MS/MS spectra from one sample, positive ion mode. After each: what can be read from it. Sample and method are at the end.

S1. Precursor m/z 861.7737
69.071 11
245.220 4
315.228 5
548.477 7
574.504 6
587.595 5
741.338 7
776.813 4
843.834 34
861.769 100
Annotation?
Best ion formula, uncertain: C54H102NO6+. The selected precursor is its M+1 isotope peak. Retention time: 94.6 min.

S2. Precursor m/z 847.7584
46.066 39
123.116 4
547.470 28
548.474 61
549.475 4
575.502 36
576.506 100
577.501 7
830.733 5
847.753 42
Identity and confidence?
The ion is C53H100NO6+. The selected precursor is its M+1 isotope peak. Retention time: 93.6 min.

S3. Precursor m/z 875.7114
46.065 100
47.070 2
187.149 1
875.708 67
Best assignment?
The ion is C55H96NaO6+. This ion alone may not settle the call. Some main peaks are unassigned, so the spectrum may be mixed. Retention time: 94.4 min.

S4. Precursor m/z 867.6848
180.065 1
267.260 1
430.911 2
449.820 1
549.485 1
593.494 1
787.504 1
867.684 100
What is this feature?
Best ion formula, uncertain: C53H96KO6+. This ion alone may not settle the call. Retention time: 94.4 min.

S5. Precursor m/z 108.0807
42.035 4
46.036 3
53.039 11 C4H5+ (loss of C3H5N)
64.029 4
65.039 12 C5H5+ (loss of C2H5N)
67.054 21 C5H7+ (loss of C2H3N)
80.050 4 C5H6N+ (loss of C2H4)
81.054 5
92.048 8 C6H6N+ (loss of CH4)
108.081 100 precursor
Identity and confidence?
Best ion formula, uncertain: C7H10N+. This spectrum alone may not be enough to confirm it. Retention time: 96.7 min.

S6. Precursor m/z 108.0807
41.041 4
42.035 4
53.039 3 C4H5+ (loss of C3H5N)
65.038 10 C5H5+ (loss of C2H5N)
67.054 3 C5H7+ (loss of C2H3N)
79.053 4 C6H7+ (loss of CH3N)
80.051 5
81.056 4
92.049 16 C6H6N+ (loss of CH4)
108.081 100 precursor
Which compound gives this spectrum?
Tentatively 2,6-Dimethylpyridine, Cc1cccc(C)n1 (C7H9N, [M+H]+). Class: Pyridines and derivatives. Retention time: 93.3 min.
Candidates for C7H9N [M+H]+, with the chance of each: 2,6-Dimethylpyridine, Cc1cccc(C)n1 (58%) | 2,4-Lutidine, Cc1ccnc(C)c1 (16%) | 2,5-dimethylpyridine, Cc1ccc(C)nc1 (3%) | something else (23%)

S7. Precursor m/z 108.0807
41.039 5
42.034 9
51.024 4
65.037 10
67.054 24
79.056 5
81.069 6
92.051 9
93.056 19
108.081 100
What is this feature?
Best ion formula, uncertain: C7H10N+. This spectrum alone may not be enough to confirm it. Retention time: 97.4 min.

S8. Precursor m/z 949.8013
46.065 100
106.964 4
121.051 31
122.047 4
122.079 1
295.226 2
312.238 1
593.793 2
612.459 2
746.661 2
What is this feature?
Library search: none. No confident formula. Small ions: 121.051 C5H5N4+, 46.065 C2H8N+. Retention time: 95.3 min.

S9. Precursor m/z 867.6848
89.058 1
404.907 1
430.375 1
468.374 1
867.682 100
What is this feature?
Best ion formula, uncertain: C53H96KO6+. This ion alone may not settle the call. Retention time: 95.0 min.

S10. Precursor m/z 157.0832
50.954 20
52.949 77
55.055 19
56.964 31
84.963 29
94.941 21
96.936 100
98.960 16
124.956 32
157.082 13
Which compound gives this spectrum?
Reads as inorganic or metal-containing ion. This scan alone may not settle the call. Retention time: 93.8 min.

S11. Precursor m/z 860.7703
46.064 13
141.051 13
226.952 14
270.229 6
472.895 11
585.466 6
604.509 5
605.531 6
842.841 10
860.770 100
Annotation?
Best ion formula, uncertain: C54H102NO6+. Retention time: 95.7 min.

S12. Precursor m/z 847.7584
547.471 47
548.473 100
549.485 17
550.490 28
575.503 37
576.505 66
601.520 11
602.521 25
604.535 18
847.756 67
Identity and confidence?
The ion is C53H100NO6+. The selected precursor is its M+1 isotope peak. Retention time: 94.2 min.

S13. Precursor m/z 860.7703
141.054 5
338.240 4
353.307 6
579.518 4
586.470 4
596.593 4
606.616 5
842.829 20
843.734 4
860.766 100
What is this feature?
Best ion formula, uncertain: C54H102NO6+. Retention time: 94.6 min.

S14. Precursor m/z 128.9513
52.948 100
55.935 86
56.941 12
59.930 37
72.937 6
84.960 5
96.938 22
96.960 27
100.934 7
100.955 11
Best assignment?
Reads as inorganic or metal-containing ion. Retention time: 95.0 min.

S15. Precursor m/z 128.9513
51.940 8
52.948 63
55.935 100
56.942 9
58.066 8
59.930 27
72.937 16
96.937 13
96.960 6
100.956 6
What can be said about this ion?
Reads as inorganic or metal-containing ion. Retention time: 96.3 min.

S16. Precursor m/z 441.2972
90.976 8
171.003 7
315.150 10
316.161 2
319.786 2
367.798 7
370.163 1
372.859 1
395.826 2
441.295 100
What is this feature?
Best ion formula, uncertain: C26H42NaO4+. This spectrum alone may not be enough to confirm it. Retention time: 95.8 min.

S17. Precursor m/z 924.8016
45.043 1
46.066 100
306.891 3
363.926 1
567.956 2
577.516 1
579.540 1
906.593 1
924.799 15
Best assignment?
Best ion formula, uncertain: C59H106NO6+. Retention time: 96.8 min.

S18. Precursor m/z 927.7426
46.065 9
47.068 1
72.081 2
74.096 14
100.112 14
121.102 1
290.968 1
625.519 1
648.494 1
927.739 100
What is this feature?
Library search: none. No confident formula. Small ions: 100.112 C6H14N+, 74.096 C4H12N+, 72.081 C4H10N+, 46.065 C2H8N+. Retention time: 97.4 min.

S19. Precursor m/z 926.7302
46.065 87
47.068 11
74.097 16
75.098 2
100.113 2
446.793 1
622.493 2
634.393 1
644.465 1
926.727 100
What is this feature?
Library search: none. No confident formula. Small ions: 74.097 C4H12N+, 46.065 C2H8N+. Retention time: 93.8 min.

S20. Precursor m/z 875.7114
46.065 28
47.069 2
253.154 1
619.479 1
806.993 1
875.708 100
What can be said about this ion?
The ion is C55H96NaO6+. This ion alone may not settle the call. Retention time: 96.4 min.

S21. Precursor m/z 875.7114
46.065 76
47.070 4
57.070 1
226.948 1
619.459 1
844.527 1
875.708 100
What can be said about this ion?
The ion is C55H96NaO6+. This ion alone may not settle the call. Retention time: 95.9 min.

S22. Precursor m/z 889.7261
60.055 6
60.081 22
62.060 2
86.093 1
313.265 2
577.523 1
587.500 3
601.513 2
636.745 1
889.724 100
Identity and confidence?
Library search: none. No confident formula. Small ions: 62.060 C2H8NO+, 60.081 C3H10N+. Retention time: 95.3 min.

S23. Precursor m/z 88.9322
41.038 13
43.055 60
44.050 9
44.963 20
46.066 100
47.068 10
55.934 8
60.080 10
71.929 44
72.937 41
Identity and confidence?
Probably not a sample metabolite as such: iron adduct ion, FeHO2+. Retention time: 94.0 min.

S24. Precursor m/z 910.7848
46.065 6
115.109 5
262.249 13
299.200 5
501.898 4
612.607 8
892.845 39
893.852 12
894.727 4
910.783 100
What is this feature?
Best ion formula, uncertain: C58H104NO6+. Retention time: 93.4 min.

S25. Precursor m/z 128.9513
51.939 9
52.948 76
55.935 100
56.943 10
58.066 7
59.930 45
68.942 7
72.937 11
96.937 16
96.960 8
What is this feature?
Reads as inorganic or metal-containing ion. Retention time: 95.9 min.

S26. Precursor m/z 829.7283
285.241 8 C17H33O3+
313.272 8 C19H37O3+
499.449 5 C34H59O2+
547.472 5 C35H63O4+
549.485 11 C35H65O4+
573.488 14 C37H65O4+
601.518 13 C39H69O4+
602.521 6
811.711 7
829.727 100 precursor
Annotation?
Best ion formula, uncertain: C53H97O6+. Retention time: 94.6 min.

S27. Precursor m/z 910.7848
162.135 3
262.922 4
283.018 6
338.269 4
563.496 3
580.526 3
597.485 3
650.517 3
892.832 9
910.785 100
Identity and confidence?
Best ion formula, uncertain: C58H104NO6+. Retention time: 94.1 min.

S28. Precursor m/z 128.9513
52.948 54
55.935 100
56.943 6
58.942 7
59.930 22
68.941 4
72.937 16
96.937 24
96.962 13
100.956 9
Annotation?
Reads as inorganic or metal-containing ion. Retention time: 93.8 min.

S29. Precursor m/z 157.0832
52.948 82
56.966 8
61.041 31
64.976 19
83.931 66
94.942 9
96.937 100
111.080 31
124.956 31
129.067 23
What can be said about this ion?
Reads as inorganic or metal-containing ion. Retention time: 96.0 min.

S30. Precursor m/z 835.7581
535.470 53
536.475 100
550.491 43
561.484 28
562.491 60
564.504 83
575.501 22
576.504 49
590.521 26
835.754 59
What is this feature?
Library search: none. No confident formula. Retention time: 97.3 min.

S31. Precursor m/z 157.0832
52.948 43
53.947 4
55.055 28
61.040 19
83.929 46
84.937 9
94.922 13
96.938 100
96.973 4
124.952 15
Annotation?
Reads as inorganic or metal-containing ion. Retention time: 95.0 min.

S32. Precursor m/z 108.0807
41.039 10 C3H5+ (loss of C4H5N)
42.033 3 C2H4N+ (loss of C5H6)
53.038 5 C4H5+ (loss of C3H5N)
54.034 3 C3H4N+ (loss of C4H6)
65.039 17 C5H5+ (loss of C2H5N)
67.055 26 C5H7+ (loss of C2H3N)
80.048 3
81.043 3
92.048 6
108.081 100 precursor
Which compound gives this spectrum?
Best ion formula, uncertain: C7H10N+. This spectrum alone may not be enough to confirm it. Retention time: 95.5 min.

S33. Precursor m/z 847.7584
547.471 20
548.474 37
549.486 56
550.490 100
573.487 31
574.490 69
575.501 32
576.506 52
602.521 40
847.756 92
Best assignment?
The ion is C53H100NO6+. The selected precursor is its M+1 isotope peak. Retention time: 95.3 min.

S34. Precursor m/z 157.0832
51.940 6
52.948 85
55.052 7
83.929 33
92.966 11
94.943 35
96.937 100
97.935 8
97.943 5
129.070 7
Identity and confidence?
Reads as inorganic or metal-containing ion. Retention time: 96.9 min.

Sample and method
Organism: Homo sapiens
MS platform: 6545 Q-TOF LC/MS
Dataset: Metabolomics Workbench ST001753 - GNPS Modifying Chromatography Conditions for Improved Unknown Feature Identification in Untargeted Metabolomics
